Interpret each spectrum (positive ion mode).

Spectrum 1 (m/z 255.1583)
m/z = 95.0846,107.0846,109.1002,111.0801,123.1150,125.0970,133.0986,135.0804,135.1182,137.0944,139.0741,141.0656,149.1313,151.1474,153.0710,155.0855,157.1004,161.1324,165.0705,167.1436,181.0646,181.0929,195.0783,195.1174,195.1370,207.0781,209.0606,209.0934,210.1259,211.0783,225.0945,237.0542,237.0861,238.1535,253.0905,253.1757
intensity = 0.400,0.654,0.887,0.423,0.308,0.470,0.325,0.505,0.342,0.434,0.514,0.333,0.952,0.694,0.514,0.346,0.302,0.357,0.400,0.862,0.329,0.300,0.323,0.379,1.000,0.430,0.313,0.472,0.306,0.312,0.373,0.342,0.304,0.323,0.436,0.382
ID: Ion formula probably C14H23O4+. Retention 5.5 min.

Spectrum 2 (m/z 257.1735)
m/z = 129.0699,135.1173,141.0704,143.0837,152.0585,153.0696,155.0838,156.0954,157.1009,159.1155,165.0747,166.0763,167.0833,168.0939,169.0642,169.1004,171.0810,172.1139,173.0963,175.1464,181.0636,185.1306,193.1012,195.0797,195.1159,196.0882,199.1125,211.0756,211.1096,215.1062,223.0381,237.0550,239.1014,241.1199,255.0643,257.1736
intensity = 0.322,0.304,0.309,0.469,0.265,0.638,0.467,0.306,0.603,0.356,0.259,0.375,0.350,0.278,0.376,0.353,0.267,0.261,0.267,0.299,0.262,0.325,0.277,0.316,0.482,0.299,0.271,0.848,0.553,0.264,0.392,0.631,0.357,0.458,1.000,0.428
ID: By mass alone: 135.1173 C10H15+. Retention 5.6 min.

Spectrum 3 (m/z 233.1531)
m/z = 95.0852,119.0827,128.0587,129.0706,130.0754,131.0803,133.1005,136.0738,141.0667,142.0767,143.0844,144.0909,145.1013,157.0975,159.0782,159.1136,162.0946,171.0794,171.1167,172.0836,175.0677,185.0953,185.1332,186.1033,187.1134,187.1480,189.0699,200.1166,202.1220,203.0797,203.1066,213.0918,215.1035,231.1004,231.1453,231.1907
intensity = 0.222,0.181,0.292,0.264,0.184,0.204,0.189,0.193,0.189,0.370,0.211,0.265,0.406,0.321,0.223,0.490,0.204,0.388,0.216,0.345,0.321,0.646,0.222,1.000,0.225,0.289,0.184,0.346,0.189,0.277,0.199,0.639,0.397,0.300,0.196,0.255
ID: Precursor loses CH2O2 to 187.1480. By mass alone: 171.1167 C13H15+, 145.1013 C11H13+, 133.1005 C10H13+, 129.0706 C10H9+, 95.0852 C7H11+. Retention 5.6 min.

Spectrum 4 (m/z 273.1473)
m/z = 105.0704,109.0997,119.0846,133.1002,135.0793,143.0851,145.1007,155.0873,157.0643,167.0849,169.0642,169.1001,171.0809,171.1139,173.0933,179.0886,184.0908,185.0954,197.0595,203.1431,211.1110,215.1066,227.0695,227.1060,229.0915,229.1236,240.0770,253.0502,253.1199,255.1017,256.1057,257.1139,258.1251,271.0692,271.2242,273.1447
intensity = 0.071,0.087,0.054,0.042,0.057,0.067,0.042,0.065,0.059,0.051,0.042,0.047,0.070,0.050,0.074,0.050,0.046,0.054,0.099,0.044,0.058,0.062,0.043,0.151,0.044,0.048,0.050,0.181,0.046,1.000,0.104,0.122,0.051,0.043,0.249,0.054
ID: Precursor loses C2H6O to 227.1060. By mass alone: 143.0851 C11H11+, 119.0846 C9H11+, 105.0704 C8H9+. Retention 5.6 min.

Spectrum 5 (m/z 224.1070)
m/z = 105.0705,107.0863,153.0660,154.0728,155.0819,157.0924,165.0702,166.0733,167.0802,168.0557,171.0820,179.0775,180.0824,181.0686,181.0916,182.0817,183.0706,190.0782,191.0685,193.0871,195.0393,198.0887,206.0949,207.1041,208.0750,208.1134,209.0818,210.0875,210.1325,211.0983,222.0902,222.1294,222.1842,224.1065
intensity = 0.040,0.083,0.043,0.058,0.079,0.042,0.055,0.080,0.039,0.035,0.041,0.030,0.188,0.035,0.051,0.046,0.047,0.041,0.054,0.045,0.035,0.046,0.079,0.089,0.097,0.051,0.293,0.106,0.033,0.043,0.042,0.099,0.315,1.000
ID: Ion formula C15H14NO+; adduct and structure open. Retention 5.6 min.

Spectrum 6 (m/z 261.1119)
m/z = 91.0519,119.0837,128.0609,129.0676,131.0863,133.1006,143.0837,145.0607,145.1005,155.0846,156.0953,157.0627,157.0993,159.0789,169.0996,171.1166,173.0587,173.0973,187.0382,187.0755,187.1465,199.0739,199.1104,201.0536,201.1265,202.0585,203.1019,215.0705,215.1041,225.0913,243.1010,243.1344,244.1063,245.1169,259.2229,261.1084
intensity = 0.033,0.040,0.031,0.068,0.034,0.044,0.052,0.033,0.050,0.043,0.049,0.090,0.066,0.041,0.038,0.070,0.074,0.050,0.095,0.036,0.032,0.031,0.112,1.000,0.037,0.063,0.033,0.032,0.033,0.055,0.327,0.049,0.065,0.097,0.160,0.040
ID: C15H17O4+; most likely C15H16O4 as [M+H]+. No structure assigned. Retention 5.6 min.
Annotated peaks: m/z 243.1010 C15H15O3+ loss of H2O; m/z 225.0913 C15H13O2+ loss of 2 H2O; m/z 201.0536 C12H9O3+ loss of C3H8O; m/z 199.1104 C14H15O+ loss of CH2O3; m/z 187.0382 C11H7O3+ loss of C4H10O; m/z 173.0587 C11H9O2+ loss of C4H8O2; m/z 171.1166 C13H15+ loss of C2H2O4; m/z 155.0846 C12H11+; m/z 145.1005 C11H13+; m/z 133.1006 C10H13+

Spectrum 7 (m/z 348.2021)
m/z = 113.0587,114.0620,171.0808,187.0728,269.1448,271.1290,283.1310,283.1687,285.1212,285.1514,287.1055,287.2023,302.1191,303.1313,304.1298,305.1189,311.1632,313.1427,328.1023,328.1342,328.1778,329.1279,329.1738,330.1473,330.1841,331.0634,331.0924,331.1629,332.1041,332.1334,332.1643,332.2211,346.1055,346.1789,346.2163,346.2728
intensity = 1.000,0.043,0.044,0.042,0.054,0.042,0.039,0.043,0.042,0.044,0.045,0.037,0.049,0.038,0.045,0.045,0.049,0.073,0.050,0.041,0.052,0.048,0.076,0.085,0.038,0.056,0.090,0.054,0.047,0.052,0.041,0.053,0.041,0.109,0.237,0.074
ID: Ion formula probably C16H30NO7+. Retention 5.7 min.
Annotated peaks: m/z 171.0808 C12H11O+; m/z 113.0587 C6H9O2+
Structure candidates for C16H26O7 [M+NH4]+, most likely first: Tetraethylene glycol dimethacrylate, C=C(C)C(=O)OCCOCCOCCOCCOC(=O)C(=C)C, p=0.38; something else, p=0.62

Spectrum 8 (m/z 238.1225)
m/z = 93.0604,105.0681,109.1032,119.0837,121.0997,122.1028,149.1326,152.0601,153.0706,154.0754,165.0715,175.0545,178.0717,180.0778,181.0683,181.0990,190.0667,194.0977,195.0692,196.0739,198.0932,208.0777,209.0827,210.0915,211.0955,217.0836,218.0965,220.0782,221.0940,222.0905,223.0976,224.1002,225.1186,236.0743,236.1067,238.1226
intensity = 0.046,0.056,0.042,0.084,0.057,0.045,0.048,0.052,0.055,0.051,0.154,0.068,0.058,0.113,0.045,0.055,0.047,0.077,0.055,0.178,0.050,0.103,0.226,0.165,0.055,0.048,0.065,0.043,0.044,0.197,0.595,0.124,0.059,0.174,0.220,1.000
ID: Ranked ion formulas (unconfirmed): C16H16NO+ 0.93. The first would be C16H15NO as [M+H]+. Assuming C16H16NO+: fragments: 222.0905 C15H12NO+, 210.0915 C14H12NO+, 153.0706 C12H9+. Precursor loses C2H4 to 210.0915. Retention 5.7 min.

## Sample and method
Source given for the study: food metagenome
MS platform: maXis
Preparation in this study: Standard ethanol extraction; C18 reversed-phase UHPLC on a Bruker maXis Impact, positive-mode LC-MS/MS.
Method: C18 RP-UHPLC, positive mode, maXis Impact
Extract: ethanol
Material: black soil amendment
Study: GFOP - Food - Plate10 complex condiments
Keywords: Global FoodOmics, GFOP, food, complex, condiment, metabolome
Repository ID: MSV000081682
